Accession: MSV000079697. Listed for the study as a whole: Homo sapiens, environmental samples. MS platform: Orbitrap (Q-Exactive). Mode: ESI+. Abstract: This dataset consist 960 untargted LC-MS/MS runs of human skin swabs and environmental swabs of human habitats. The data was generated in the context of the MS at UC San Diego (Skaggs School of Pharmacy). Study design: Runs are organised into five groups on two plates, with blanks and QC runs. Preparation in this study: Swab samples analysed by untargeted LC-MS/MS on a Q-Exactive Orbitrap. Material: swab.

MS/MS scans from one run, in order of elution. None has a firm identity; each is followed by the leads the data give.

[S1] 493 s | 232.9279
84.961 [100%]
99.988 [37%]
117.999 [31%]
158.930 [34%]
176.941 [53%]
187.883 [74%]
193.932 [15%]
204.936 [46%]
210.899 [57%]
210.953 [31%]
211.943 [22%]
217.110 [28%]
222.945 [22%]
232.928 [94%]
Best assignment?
Reads as inorganic or metal-containing ion.

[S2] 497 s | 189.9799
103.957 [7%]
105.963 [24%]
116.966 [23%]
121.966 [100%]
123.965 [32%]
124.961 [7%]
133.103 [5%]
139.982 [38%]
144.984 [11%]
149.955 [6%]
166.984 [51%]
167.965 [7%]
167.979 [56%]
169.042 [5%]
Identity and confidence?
Reads as inorganic or metal-containing ion.

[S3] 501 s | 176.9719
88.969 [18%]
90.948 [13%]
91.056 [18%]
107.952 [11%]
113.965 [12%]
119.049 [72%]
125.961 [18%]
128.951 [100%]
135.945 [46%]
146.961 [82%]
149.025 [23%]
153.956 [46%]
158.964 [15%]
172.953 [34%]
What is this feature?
Reads as inorganic or metal-containing ion.
